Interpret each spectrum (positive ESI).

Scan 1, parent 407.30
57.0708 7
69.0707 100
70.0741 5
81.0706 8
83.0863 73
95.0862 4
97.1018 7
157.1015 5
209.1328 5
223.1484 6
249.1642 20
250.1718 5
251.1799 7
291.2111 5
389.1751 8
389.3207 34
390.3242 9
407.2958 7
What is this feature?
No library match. No confident formula. Small ions: 157.1015 C12H13+, 97.1018 C7H13+, 83.0863 C6H11+, 81.0706 C6H9+, 69.0707 C5H9+, 57.0708 C4H9+. RT = 3324 s

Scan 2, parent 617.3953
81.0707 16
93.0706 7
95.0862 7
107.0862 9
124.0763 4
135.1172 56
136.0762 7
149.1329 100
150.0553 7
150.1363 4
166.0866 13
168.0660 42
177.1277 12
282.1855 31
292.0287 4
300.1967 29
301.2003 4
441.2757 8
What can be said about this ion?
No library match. No confident formula. Small ions: 136.0762 C8H10NO+, 107.0862 C8H11+, 95.0862 C7H11+, 93.0706 C7H9+, 81.0707 C6H9+. RT = 3325 s

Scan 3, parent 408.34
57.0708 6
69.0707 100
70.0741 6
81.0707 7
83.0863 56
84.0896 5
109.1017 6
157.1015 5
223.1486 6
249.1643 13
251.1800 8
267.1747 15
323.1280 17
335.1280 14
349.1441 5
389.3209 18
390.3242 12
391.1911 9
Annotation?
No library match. No confident formula. Small ions: 157.1015 C12H13+, 109.1017 C8H13+, 83.0863 C6H11+, 81.0707 C6H9+, 69.0707 C5H9+, 57.0708 C4H9+. RT = 3326 s

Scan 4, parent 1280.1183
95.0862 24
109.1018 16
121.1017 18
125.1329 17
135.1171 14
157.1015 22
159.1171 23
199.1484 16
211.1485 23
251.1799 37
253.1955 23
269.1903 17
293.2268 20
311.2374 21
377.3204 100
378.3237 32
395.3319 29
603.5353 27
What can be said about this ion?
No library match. No confident formula. Small ions: 159.1171 C12H15+, 157.1015 C12H13+, 125.1329 C9H17+, 121.1017 C9H13+, 109.1018 C8H13+, 95.0862 C7H11+. RT = 3328 s

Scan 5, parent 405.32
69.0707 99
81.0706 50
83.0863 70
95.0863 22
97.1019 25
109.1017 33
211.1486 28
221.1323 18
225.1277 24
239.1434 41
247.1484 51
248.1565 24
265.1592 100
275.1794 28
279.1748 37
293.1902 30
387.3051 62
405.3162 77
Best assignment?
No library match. No confident formula. Small ions: 109.1017 C8H13+, 97.1019 C7H13+, 95.0863 C7H11+, 83.0863 C6H11+, 81.0706 C6H9+, 69.0707 C5H9+. RT = 3329 s

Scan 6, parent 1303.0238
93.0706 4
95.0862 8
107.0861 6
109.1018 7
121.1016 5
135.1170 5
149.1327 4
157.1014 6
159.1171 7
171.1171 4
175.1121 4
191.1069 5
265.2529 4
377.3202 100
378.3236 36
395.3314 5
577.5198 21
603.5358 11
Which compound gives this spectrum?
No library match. No confident formula. Small ions: 159.1171 C12H15+, 157.1014 C12H13+, 121.1016 C9H13+, 109.1018 C8H13+, 107.0861 C8H11+, 95.0862 C7H11+. RT = 3333 s

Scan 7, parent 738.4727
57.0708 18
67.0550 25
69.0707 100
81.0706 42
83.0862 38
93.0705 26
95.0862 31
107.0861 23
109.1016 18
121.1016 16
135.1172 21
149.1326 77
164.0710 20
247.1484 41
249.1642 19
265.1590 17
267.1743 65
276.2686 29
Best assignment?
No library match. No confident formula. Small ions: 121.1016 C9H13+, 109.1016 C8H13+, 107.0861 C8H11+, 95.0862 C7H11+, 93.0705 C7H9+, 83.0862 C6H11+, 81.0706 C6H9+, 69.0707 C5H9+, 67.0550 C5H7+, 57.0708 C4H9+. RT = 3336 s

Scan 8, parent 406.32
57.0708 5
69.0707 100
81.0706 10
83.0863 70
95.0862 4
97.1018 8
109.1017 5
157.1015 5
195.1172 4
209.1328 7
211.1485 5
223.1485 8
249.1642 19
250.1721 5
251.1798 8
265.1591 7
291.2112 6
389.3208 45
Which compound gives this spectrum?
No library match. No confident formula. Small ions: 157.1015 C12H13+, 97.1018 C7H13+, 83.0863 C6H11+, 81.0706 C6H9+, 69.0707 C5H9+, 57.0708 C4H9+. RT = 3337 s

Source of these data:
Species: Aspergillus aculeatus
Acquired on: Q Exactive
Dataset: FAC-MS A terreus
